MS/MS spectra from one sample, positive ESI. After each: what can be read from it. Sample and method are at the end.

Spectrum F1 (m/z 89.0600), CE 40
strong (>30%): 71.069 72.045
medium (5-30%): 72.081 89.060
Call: Tentative composition C4H9O2+. Possibly formed in the source. Retention time: 1523 s.

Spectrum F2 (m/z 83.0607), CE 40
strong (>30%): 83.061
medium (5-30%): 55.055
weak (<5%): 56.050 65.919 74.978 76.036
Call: Neutral losses: HCN to 56.050. Likely formula C4H6N2 ([M+H]+, ion C4H7N2+). Retention time: 1525 s.

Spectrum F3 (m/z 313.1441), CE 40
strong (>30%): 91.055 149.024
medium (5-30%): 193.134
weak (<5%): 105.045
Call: Tentative composition C19H21O4+. This ion alone may not settle the call. Retention time: 1526 s.

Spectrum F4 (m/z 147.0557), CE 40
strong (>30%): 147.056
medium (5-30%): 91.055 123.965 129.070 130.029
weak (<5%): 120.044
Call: Neutral losses: NH3 to 130.029. Assigned ions: 120.044 C7H6NO+, 91.055 C7H7+. Likely formula C8H6N2O ([M+H]+, ion C8H7N2O+). The spectrum may be mixed. Retention time: 1526 s.
Structure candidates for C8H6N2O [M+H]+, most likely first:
  0.15 3-aminoisoindol-1-one, NC1=NC(=O)c2ccccc21
  0.08 2-benzofuran-1,3-diimine, N=C1OC(=N)c2ccccc21
  0.05 2H-phthalazin-1-one, O=c1[nH]ncc2ccccc12
  0.05 4-quinazolinol, Oc1ncnc2ccccc12
  0.67 not listed

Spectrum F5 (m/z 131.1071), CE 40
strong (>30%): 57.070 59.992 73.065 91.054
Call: Likely formula C7H14O2 ([M+H]+, ion C7H15O2+). The spectrum may be mixed. Retention time: 1528 s.

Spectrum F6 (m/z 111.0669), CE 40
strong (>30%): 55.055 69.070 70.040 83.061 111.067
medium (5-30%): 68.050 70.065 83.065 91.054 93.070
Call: Ion formula C4H7N4+; adduct and structure open. The spectrum may be mixed. Retention time: 1529 s.

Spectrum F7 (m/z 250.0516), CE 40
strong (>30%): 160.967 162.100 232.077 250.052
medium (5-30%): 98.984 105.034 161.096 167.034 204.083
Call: Tentative composition C7H17KNO4S+. This ion alone may not settle the call. Retention time: 1530 s.

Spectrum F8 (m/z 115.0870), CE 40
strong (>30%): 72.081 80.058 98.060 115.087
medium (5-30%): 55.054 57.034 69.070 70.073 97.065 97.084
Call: Neutral losses: NH3 to 98.060, HNCO to 72.081. Low-mass fragments fit 98.060 C5H8NO+, 72.081 C4H10N+, 69.070 C5H9+. The spectrum may be mixed. Retention time: 1530 s.

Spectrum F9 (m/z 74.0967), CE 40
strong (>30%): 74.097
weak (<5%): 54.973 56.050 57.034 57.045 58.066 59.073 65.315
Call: Likely formula C4H11N ([M+H]+, ion C4H12N+). The spectrum may be mixed. Retention time: 1530 s.

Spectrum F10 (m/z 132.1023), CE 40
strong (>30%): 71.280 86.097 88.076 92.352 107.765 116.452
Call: Neutral losses: CH2O2 to 86.097. Ion formula C6H14NO2+; adduct and structure open. This scan alone may not settle the call. Some main peaks are unassigned, so the spectrum may be mixed. Retention time: 1531 s.

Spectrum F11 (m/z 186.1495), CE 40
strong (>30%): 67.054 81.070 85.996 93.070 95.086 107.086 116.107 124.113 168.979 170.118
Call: Neutral losses: C3H9NO2 to 95.086. [M+H]+ of C10H19NO2; best candidate, uncertain: Atagabalin, CC1CC(CN)(CC(=O)O)CC1C. Retention time: 1532 s.
Structure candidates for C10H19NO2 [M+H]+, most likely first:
  0.65 Atagabalin, CC1CC(CN)(CC(=O)O)CC1C
  0.35 not listed

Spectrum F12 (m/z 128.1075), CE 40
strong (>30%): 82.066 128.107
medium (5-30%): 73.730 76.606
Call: Neutral losses: C2H6O to 82.066. Tentative composition C7H14NO+. Possibly formed in the source. Retention time: 1532 s.

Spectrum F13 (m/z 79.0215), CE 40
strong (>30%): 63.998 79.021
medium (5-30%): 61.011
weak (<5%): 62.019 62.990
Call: Neutral losses: H2O to 61.011. Peaks explained: 62.990 CH3OS+, 61.011 C2H5S+. [M+H]+ of C2H6OS; probably Dimethyl sulfoxide, C[S+](C)[O-] or a near isomer. Retention time: 1532 s.
Structure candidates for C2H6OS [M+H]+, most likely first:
  0.45 Dimethyl sulfoxide, C[S+](C)[O-]
  0.55 not listed

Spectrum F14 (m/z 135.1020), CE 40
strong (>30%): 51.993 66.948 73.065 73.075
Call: Likely formula C6H14O3 ([M+H]+, ion C6H15O3+). Retention time: 1534 s.

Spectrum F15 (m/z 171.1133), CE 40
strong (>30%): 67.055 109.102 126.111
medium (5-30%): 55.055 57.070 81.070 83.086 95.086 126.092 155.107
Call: Neutral losses: CH3NO to 126.092. Ion formula C8H15N2O2+; adduct and structure open. Retention time: 1534 s.

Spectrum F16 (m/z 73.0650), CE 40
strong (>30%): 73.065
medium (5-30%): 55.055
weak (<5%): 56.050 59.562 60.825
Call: Neutral losses: H2O to 55.055. Likely formula C4H8O ([M+H]+, ion C4H9O+). Retention time: 1535 s.

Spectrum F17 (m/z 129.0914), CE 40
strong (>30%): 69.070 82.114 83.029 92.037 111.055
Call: Neutral losses: C2H4O2 to 69.070. Likely formula C7H12O2 ([M+H]+, ion C7H13O2+). The spectrum may be mixed. Retention time: 1535 s.

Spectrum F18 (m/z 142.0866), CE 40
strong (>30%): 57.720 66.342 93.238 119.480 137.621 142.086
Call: Ion formula C7H12NO2+; adduct and structure open. This ion alone may not settle the call. Some main peaks are unassigned, so the spectrum may be mixed. The spectrum may be mixed. Retention time: 1535 s.

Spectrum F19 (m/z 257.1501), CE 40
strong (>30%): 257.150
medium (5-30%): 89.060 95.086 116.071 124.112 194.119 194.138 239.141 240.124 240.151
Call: Neutral losses: NH3 to 240.124, H2O to 239.141. Tentative composition C12H21N2O4+. This scan alone may not settle the call. Retention time: 1535 s.
Structure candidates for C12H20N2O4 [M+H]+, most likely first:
  0.13 2-amino-6-(3-prop-2-ynoxypropanoylamino)hexanoic acid, C#CCOCCC(=O)NCCCCC(N)C(=O)O
  0.87 not listed

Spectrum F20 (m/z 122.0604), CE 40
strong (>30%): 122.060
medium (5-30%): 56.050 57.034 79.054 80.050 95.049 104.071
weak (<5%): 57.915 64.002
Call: Neutral losses: HCN to 95.049, C2H2O to 80.050, HNCO to 79.054. Likely formula C7H7NO ([M+H]+, ion C7H8NO+). The spectrum may be mixed. Retention time: 1535 s.
Structure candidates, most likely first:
  0.18 Benzamide, NC(=O)c1ccccc1 as [M+H]+
  0.06 4-[amino(hydroxy)methyl]phenol, NC(O)c1ccc(O)cc1 as [M+H-H2O]+
  0.76 not listed

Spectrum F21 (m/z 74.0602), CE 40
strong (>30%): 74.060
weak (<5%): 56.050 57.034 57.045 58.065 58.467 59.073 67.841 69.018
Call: Neutral losses: NH3 to 57.034, H2O to 56.050. Likely formula C3H7NO ([M+H]+, ion C3H8NO+). Retention time: 1536 s.

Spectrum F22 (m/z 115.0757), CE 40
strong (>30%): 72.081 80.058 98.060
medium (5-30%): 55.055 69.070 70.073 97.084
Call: Fragments: 69.070 C5H9+, 55.055 C4H7+. Likely formula C6H10O2 ([M+H]+, ion C6H11O2+). The spectrum may be mixed. Retention time: 1536 s.

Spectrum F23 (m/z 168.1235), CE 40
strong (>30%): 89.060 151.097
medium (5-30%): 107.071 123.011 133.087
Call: Neutral losses: NH3 to 151.097. Main product ions: 151.097 C6H15O4+, 89.060 C4H9O2+. Tentatively Triethylene glycol, OCCOCCOCCO or a related isomer (C6H14O4, [M+NH4]+). Class: Organooxygen compounds. Retention time: 1536 s.
Structure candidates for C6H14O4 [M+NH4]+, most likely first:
  0.49 Triethylene glycol, OCCOCCOCCO
  0.51 not listed

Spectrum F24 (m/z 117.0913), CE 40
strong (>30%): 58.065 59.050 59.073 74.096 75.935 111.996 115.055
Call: Tentative composition C6H13O2+. Some main peaks are unassigned, so the spectrum may be mixed. Retention time: 1537 s.

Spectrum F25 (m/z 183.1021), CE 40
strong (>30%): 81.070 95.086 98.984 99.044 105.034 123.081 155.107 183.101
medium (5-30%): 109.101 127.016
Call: Neutral losses: CO to 155.107, C2H4O2 to 123.081, C2H2O3 to 109.101. Fragment formulas: 155.107 C9H15O2+, 123.081 C8H11O+, 105.034 C7H5O+, 99.044 C5H7O2+. Ion formula C10H15O3+; adduct and structure open. Retention time: 1537 s.

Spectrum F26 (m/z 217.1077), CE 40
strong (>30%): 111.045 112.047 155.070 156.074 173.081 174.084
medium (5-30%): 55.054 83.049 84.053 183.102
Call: Neutral losses: C6H10O5 to 55.054. Ion formula C10H17O5+; adduct and structure open. This ion alone may not settle the call. Some main peaks are unassigned, so the spectrum may be mixed. Retention time: 1538 s.

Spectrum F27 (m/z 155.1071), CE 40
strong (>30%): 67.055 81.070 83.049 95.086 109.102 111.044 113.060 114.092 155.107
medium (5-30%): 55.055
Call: Neutral losses: C3H6 to 113.060, CH2O2 to 109.102, C2H4O2 to 95.086. Likely formula C9H14O2 ([M+H]+, ion C9H15O2+). The spectrum may be mixed. Retention time: 1539 s.

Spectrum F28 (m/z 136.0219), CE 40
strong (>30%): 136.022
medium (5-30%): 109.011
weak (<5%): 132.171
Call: Neutral losses: HCN to 109.011. Ion formula C7H6NS+; adduct and structure open. Class: Benzothiazoles. This scan alone may not settle the call. Retention time: 1539 s.

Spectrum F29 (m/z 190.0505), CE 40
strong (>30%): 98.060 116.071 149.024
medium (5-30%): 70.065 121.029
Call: Assigned ions: 149.024 C8H5O3+, 121.029 C7H5O2+. Tentative composition C10H8NO3+. The spectrum may be mixed. Retention time: 1539 s.

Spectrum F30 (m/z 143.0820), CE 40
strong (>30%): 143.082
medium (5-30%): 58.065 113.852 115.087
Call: Neutral losses: CO to 115.087. Likely formula C6H10N2O2 ([M+H]+, ion C6H11N2O2+). Class: Carboxylic acids and derivatives. The spectrum may be mixed. Retention time: 1539 s.
Structure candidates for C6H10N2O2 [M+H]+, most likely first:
  0.37 Cyclo(-Ala-Ala), CC1NC(=O)C(C)NC1=O
  0.08 1,6-dimethylpiperazine-2,5-dione, CC1C(=O)NCC(=O)N1C
  0.55 not listed

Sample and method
Mass spectrometer: Thermo Q Exactive HF-X Orbitrap
Method: positive ion data-dependent MS/MS
Run type: pooled QC
Run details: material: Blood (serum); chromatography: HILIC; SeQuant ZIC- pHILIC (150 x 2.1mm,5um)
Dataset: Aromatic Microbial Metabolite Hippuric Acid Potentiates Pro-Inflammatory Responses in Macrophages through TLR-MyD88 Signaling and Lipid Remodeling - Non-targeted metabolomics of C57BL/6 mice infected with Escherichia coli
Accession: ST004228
